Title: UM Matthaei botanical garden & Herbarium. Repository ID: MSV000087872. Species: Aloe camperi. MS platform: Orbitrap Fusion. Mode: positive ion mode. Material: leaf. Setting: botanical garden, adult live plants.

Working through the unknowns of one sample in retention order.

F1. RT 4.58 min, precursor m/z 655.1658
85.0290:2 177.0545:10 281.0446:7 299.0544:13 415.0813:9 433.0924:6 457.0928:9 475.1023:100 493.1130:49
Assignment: Ion formula probably C32H31O15+.
Peak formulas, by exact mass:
  177.0545 C10H9O3+
  281.0446 C16H9O5+
  299.0544 C16H11O6+
  415.0813 C24H15O7+
  433.0924 C24H17O8+
  457.0928 C26H17O8+
  475.1023 C26H19O9+
  493.1130 C26H21O10+

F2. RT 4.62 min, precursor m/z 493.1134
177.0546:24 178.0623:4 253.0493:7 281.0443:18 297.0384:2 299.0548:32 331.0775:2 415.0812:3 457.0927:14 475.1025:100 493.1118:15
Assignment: Ion C26H21O10+, likely [M+H]+ of C26H20O10; structure open.
Peak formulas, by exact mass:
  177.0546 C10H9O3+
  253.0493 C15H9O4+
  281.0443 C16H9O5+
  299.0548 C16H11O6+
  457.0927 C26H17O8+ (loss of 2 H2O)
  475.1025 C26H19O9+ (loss of H2O)
  493.1118 C26H21O10+ (precursor)

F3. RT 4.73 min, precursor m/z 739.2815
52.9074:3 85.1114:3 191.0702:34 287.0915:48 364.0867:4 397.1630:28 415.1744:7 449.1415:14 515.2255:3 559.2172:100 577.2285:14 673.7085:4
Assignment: Ion formula probably C35H47O17+.
Peak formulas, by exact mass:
  191.0702 C11H11O3+
  287.0915 C16H15O5+
  397.1630 C23H25O6+
  415.1744 C23H27O7+
  559.2172 C29H35O11+
  577.2285 C29H37O12+

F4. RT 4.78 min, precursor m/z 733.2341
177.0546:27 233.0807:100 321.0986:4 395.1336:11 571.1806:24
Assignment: Ion C35H41O17+, likely [M+H]+ of C35H40O17; structure open.
Peak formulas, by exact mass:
  177.0546 C10H9O3+
  233.0807 C13H13O4+
  395.1336 C19H23O9+
  571.1806 C29H31O12+

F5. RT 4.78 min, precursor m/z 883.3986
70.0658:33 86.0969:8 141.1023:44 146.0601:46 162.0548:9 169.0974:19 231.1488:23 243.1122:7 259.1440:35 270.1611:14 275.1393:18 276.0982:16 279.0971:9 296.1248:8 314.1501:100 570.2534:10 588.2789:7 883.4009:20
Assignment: Ion formula probably C45H55N8O11+.
Peak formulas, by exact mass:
  70.0658 C4H8N+
  86.0969 C5H12N+
  141.1023 C7H13N2O+
  146.0601 C9H8NO+
  162.0548 C9H8NO2+
  169.0974 C8H13N2O2+
  231.1488 C14H19N2O+
  243.1122 C14H15N2O2+
  259.1440 C15H19N2O2+
  270.1611 C16H20N3O+
  275.1393 C15H19N2O3+
  279.0971 C13H15N2O5+
  314.1501 C17H20N3O3+
  883.4009 C45H55N8O11+ (precursor)

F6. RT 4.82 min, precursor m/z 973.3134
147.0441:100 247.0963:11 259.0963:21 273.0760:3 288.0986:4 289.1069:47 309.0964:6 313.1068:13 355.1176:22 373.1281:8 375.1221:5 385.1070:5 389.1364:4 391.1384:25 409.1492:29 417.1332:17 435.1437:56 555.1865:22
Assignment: Ion C50H53O20+, likely [M+H]+ of C50H52O20; structure open.
Peak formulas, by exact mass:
  147.0441 C9H7O2+
  247.0963 C14H15O4+
  259.0963 C15H15O4+
  289.1069 C16H17O5+
  309.0964 C15H17O7+
  313.1068 C18H17O5+
  355.1176 C20H19O6+
  373.1281 C20H21O7+
  375.1221 C23H19O5+
  385.1070 C24H17O5+
  391.1384 C20H23O8+
  409.1492 C20H25O9+
  417.1332 C25H21O6+
  435.1437 C25H23O7+
  555.1865 C29H31O11+

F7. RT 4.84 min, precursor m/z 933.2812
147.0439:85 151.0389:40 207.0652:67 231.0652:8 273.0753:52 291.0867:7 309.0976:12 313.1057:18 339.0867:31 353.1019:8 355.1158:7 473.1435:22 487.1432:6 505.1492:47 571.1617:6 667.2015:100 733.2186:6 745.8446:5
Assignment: Ion C47H49O20+, likely [M+H]+ of C47H48O20; structure open.
Peak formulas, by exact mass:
  147.0439 C9H7O2+
  151.0389 C8H7O3+
  207.0652 C11H11O4+
  231.0652 C13H11O4+
  273.0753 C15H13O5+
  291.0867 C15H15O6+
  309.0976 C15H17O7+
  339.0867 C19H15O6+
  353.1019 C20H17O6+
  473.1435 C24H25O10+
  487.1432 C21H27O13+
  505.1492 C28H25O9+
  571.1617 C32H27O10+
  667.2015 C34H35O14+
  733.2186 C31H41O20+

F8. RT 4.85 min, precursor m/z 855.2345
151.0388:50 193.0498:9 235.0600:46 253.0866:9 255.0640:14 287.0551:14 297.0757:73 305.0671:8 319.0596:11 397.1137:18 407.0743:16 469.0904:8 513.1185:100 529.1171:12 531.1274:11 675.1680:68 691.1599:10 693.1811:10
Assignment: Losses from the precursor: C12H20O10 to 531.1274. No confident formula. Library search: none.

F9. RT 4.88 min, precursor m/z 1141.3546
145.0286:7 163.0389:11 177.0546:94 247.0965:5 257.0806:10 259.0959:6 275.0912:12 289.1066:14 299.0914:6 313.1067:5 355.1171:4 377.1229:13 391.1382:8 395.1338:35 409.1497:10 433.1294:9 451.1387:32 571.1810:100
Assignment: Ion formula probably C58H61O24+.
Peak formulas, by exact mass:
  145.0286 C9H5O2+
  163.0389 C9H7O3+
  177.0546 C10H9O3+
  247.0965 C14H15O4+
  257.0806 C15H13O4+
  259.0959 C15H15O4+
  275.0912 C15H15O5+
  289.1066 C16H17O5+
  299.0914 C17H15O5+
  313.1067 C18H17O5+
  355.1171 C20H19O6+
  377.1229 C19H21O8+
  391.1382 C20H23O8+
  395.1338 C19H23O9+
  409.1497 C20H25O9+
  433.1294 C25H21O7+
  451.1387 C25H23O8+

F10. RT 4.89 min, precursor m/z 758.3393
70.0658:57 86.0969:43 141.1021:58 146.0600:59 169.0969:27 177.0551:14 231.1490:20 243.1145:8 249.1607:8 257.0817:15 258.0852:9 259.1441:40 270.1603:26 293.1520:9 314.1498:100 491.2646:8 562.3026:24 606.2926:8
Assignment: Fragments with one fitting formula: 86.0969 C5H12N+, 70.0658 C4H8N+. Possible markers: 86.0969 (leucine or isoleucine immonium), 70.0658 (proline immonium). No confident formula. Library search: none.

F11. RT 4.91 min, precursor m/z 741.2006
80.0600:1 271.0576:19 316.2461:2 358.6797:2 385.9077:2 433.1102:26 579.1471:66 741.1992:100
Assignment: [M+Na]+ of C34H38O17; probably Aloenin B, COc1cc(-c2c(C)cc(OC3OC(CO)C(O)C(O)C3O)cc2OC2OC(CO)C(O)C(O)C2OC(=O)C=Cc2ccc(O)cc2)oc(=O)c1 or a near isomer.
Chance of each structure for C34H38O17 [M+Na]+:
  Aloenin B, COc1cc(-c2c(C)cc(OC3OC(CO)C(O)C(O)C3O)cc2OC2OC(CO)C(O)C(O)C2OC(=O)C=Cc2ccc(O)cc2)oc(=O)c1 (0.49)
  none of these (0.51)
Peak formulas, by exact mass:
  271.0576 C13H12NaO5+
  433.1102 C19H22NaO10+
  579.1471 C28H28NaO12+
  741.1992 C34H38NaO17+ (precursor)

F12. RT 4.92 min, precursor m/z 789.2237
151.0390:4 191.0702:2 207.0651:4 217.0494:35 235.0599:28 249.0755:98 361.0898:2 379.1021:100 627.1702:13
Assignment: Ion C37H41O19+, likely [M+H]+ of C37H40O19; structure open. A better scan would help confirm this.
Peak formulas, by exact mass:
  151.0390 C8H7O3+
  217.0494 C12H9O4+
  235.0599 C12H11O5+
  249.0755 C13H13O5+
  379.1021 C18H19O9+
  627.1702 C31H31O14+

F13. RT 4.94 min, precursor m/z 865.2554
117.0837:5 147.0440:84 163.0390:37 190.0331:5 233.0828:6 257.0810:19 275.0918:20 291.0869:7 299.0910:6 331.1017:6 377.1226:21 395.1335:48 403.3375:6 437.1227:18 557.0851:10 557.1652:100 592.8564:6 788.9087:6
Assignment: Ion C43H45O19+, likely [M+H]+ of C43H44O19; structure open.
Peak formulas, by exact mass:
  147.0440 C9H7O2+
  163.0390 C9H7O3+
  257.0810 C15H13O4+
  275.0918 C15H15O5+
  291.0869 C15H15O6+
  299.0910 C17H15O5+
  331.1017 C14H19O9+
  377.1226 C19H21O8+
  395.1335 C19H23O9+
  437.1227 C24H21O8+
  557.1652 C28H29O12+

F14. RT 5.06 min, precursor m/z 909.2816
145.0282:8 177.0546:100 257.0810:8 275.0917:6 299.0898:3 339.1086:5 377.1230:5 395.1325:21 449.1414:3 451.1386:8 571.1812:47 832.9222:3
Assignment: Ion formula probably C43H50NaO20+. Another ion of the same compound would help confirm this.
Peak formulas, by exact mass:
  145.0282 C9H5O2+
  177.0546 C10H9O3+
  257.0810 C15H13O4+
  275.0917 C15H15O5+
  339.1086 C16H19O8+

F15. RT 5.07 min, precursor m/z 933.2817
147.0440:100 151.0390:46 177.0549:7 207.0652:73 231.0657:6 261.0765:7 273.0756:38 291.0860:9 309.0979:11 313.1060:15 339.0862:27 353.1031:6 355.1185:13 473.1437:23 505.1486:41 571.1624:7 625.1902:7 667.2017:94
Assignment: Ion C47H49O20+, likely [M+H]+ of C47H48O20; structure open.
Peak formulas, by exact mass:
  147.0440 C9H7O2+
  151.0390 C8H7O3+
  177.0549 C10H9O3+
  207.0652 C11H11O4+
  231.0657 C13H11O4+
  261.0765 C14H13O5+
  273.0756 C15H13O5+
  291.0860 C15H15O6+
  309.0979 C15H17O7+
  313.1060 C18H17O5+
  339.0862 C19H15O6+
  353.1031 C20H17O6+
  355.1185 C20H19O6+
  473.1437 C24H25O10+
  505.1486 C28H25O9+
  571.1624 C32H27O10+
  625.1902 C32H33O13+
  667.2017 C34H35O14+

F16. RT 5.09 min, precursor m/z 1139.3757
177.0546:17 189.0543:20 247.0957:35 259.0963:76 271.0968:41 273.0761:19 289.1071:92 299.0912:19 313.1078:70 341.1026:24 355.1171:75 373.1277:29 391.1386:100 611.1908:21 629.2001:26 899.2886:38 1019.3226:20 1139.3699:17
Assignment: Ion C50H68NaO28+, likely [2M+Na]+ of C25H34O14; structure open. Another ion of the same compound would help confirm this.
Peak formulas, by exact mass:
  177.0546 C10H9O3+
  189.0543 C11H9O3+
  247.0957 C14H15O4+
  259.0963 C15H15O4+
  271.0968 C16H15O4+
  273.0761 C15H13O5+
  289.1071 C16H17O5+
  299.0912 C17H15O5+
  313.1078 C18H17O5+
  341.1026 C19H17O6+
  629.2001 C33H34NaO11+
  1139.3699 C50H68NaO28+ (precursor)

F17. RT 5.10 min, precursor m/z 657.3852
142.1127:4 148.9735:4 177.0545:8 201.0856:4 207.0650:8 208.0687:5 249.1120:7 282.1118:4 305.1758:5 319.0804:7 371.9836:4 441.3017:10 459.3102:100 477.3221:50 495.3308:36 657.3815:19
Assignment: Ion formula probably C34H57O12+.
Peak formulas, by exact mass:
  177.0545 C10H9O3+
  207.0650 C11H11O4+
  249.1120 C14H17O4+
  305.1758 C18H25O4+
  319.0804 C16H15O7+
  459.3102 C28H43O5+
  477.3221 C28H45O6+
  495.3308 C28H47O7+
  657.3815 C34H57O12+ (precursor)

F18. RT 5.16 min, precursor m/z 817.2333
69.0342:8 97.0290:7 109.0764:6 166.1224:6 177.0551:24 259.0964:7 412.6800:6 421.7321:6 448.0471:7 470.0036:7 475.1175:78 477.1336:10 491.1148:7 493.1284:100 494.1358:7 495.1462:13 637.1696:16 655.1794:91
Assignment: Ion formula probably C42H41O17+.
Peak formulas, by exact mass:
  69.0342 C4H5O+
  97.0290 C5H5O2+
  177.0551 C10H9O3+
  259.0964 C15H15O4+
  475.1175 C30H19O6+
  477.1336 C30H21O6+
  491.1148 C30H19O7+
  493.1284 C30H21O7+
  495.1462 C30H23O7+
  637.1696 C36H29O11+
  655.1794 C36H31O12+

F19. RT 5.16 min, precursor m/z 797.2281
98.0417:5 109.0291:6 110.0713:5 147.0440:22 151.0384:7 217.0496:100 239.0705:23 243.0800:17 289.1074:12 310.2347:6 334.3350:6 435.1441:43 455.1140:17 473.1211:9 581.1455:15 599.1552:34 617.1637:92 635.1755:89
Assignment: Losses from the precursor: C6H10O5 to 635.1755, C6H12O6 to 617.1637. Fragments with one fitting formula: 110.0713 C5H8N3+, 109.0291 C6H5O2+. No confident formula. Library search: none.

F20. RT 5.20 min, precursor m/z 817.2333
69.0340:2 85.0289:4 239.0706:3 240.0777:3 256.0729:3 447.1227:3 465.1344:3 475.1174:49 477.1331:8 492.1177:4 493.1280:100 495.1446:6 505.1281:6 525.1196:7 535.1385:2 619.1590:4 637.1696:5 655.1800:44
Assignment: Ion formula probably C42H41O17+.
Peak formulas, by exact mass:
  475.1174 C30H19O6+
  477.1331 C30H21O6+
  493.1280 C30H21O7+
  495.1446 C30H23O7+
  505.1281 C31H21O7+
  525.1196 C30H21O9+
  637.1696 C36H29O11+
  655.1800 C36H31O12+

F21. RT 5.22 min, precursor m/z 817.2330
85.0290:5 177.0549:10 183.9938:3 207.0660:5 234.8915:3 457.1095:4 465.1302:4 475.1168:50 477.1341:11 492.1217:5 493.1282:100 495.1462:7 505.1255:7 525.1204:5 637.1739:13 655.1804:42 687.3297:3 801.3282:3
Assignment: Ion formula probably C42H41O17+.
Peak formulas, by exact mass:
  85.0290 C4H5O2+
  177.0549 C10H9O3+
  207.0660 C11H11O4+
  457.1095 C30H17O5+
  475.1168 C30H19O6+
  477.1341 C30H21O6+
  493.1282 C30H21O7+
  495.1462 C30H23O7+
  525.1204 C30H21O9+
  637.1739 C36H29O11+
  655.1804 C36H31O12+

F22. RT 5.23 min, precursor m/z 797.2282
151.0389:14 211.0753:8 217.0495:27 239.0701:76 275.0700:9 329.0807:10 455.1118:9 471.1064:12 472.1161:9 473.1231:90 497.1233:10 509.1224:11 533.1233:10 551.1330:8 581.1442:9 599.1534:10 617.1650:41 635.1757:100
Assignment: Losses from the precursor: C6H10O5 to 635.1757, C6H12O6 to 617.1650, C12H20O10 to 473.1231. No confident formula. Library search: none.

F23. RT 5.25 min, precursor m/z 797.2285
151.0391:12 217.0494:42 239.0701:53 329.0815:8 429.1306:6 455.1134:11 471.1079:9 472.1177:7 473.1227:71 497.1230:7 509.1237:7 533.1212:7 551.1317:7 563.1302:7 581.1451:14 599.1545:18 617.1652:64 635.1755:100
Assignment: Losses from the precursor: C6H10O5 to 635.1755, C6H12O6 to 617.1652, C12H20O10 to 473.1227. No confident formula. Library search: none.

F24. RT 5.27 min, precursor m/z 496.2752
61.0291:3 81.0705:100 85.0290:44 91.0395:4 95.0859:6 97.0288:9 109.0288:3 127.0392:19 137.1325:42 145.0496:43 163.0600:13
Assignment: Tentatively Jasminoside N, CC(C)=CCCC(C)=CCOC1OC(COC2OC(CO)C(O)C(O)C2O)C(O)C(O)C1O or a related isomer (C22H38O11, [M+NH4]+).
Chance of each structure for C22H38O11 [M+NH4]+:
  Jasminoside N, CC(C)=CCCC(C)=CCOC1OC(COC2OC(CO)C(O)C(O)C2O)C(O)C(O)C1O (0.12)
  C=CC(C)(CCC=C(C)C)OC1OC(CO)C(OC2OC(CO)C(O)C(O)C2O)C(O)C1O (0.09)
  CC(C)=CCCC(C)=CCOC1OC(CO)C(OC2OC(CO)C(O)C(O)C2O)C(O)C1O (0.06)
  C=CC(C)(CCC=C(C)C)OC1OC(COC2OC(CO)C(O)C(O)C2O)C(O)C(O)C1O (in silico) (0.03)
  none of these (0.70)
Peak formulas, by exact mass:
  81.0705 C6H9+
  85.0290 C4H5O2+
  95.0859 C7H11+
  97.0288 C5H5O2+
  127.0392 C6H7O3+
  137.1325 C10H17+
  145.0496 C6H9O4+
  163.0600 C6H11O5+

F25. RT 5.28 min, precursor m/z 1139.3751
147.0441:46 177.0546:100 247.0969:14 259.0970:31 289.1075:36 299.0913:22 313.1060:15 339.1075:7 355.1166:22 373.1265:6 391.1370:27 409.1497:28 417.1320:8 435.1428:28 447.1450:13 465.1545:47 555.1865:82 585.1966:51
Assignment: Ion C50H68NaO28+, likely [2M+Na]+ of C25H34O14; structure open. Another ion of the same compound would help confirm this.
Peak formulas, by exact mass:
  147.0441 C9H7O2+
  177.0546 C10H9O3+
  247.0969 C14H15O4+
  259.0970 C15H15O4+
  289.1075 C16H17O5+
  299.0913 C17H15O5+
  339.1075 C16H19O8+
  373.1265 C18H22NaO7+
  391.1370 C18H24NaO8+
  409.1497 C20H25O9+
  447.1450 C26H23O7+
